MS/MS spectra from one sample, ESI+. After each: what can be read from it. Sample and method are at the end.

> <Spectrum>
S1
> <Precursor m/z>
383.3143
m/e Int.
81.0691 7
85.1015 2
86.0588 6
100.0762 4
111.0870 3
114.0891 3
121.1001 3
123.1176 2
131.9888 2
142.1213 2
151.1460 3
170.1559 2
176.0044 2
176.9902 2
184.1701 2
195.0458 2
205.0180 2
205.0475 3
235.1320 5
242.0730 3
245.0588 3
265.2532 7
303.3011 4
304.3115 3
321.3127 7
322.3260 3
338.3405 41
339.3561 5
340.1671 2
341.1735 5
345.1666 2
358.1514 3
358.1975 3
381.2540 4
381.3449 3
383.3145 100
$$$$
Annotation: By mass alone: 100.0762 C5H10NO+, 85.1015 C6H13+. No confident formula. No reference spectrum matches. tR 7.6 min.

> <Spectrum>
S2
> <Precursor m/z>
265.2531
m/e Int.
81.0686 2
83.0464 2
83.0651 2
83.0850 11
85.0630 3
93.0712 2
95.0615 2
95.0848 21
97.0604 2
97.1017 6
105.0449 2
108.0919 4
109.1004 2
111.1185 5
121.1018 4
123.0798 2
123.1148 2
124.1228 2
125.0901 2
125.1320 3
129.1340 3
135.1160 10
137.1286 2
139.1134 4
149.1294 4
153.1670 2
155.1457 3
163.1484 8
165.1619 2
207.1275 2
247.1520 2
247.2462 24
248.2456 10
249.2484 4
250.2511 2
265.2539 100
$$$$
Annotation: Composition C18H33O+; not identified further. This scan alone may not settle the call. tR 7.6 min.

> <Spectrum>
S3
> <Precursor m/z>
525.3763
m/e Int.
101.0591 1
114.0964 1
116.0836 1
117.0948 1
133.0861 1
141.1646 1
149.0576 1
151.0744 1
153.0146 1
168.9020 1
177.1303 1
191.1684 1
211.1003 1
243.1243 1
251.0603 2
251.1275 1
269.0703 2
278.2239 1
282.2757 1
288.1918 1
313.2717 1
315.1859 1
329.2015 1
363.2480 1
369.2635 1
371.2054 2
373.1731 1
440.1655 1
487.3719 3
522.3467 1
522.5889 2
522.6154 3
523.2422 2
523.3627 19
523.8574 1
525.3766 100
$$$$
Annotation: Composition C28H54NaO7+; not identified further. This scan alone may not settle the call. tR 7.7 min.

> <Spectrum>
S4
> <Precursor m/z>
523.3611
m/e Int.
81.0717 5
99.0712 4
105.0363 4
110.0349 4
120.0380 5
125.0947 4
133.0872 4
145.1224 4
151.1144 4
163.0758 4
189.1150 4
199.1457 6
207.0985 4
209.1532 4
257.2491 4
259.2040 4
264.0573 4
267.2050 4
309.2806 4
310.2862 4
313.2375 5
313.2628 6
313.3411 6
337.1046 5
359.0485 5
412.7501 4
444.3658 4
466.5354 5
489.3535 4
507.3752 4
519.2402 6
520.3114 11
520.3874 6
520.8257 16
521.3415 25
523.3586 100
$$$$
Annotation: By mass alone: 145.1224 C8H17O2+, 110.0349 C4H4N3O+. No confident formula. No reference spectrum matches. tR 7.7 min.

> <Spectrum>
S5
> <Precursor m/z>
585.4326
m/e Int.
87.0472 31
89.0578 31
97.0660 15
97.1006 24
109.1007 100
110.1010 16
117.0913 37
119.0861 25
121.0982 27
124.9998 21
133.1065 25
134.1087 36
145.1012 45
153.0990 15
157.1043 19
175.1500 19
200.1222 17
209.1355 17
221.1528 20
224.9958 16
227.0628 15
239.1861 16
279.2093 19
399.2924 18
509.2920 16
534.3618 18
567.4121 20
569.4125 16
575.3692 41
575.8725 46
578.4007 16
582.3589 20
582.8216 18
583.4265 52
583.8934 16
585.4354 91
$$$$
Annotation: By mass alone: 145.1012 C11H13+, 119.0861 C9H11+, 117.0913 C6H13O2+. No confident formula. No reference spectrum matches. tR 7.7 min.

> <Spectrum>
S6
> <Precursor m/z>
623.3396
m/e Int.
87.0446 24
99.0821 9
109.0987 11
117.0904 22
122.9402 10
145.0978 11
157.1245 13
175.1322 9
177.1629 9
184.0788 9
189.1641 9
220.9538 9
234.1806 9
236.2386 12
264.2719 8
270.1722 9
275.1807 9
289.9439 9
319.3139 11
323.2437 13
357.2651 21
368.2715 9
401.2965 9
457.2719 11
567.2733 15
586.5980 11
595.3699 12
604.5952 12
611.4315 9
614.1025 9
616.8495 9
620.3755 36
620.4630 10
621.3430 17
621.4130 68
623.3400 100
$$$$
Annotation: By mass alone: 145.0978 C6H13N2O2+, 87.0446 C4H7O2+. No confident formula. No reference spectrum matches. tR 7.7 min.

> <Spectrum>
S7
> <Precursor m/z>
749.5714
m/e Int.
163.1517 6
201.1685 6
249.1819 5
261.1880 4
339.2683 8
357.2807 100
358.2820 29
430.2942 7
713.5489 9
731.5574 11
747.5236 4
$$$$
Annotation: Composition C48H77O6+; not identified further. tR 7.7 min.

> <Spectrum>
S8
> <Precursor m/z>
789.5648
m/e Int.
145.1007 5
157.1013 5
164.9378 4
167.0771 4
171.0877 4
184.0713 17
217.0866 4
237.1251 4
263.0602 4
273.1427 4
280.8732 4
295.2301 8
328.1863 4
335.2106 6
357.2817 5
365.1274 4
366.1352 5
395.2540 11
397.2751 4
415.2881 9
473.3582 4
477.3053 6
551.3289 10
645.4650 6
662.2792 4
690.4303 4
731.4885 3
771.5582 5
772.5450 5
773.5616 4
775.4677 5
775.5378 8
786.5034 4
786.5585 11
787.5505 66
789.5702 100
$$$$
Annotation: By mass alone: 171.0877 C6H11N4O2+, 157.1013 C12H13+. No confident formula. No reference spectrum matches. tR 7.7 min.

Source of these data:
Source: Homo sapiens
MS platform: maXis
Study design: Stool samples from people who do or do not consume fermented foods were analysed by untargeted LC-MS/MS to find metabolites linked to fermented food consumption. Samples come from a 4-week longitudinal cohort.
Material: feces
Project: Danone fermentation study
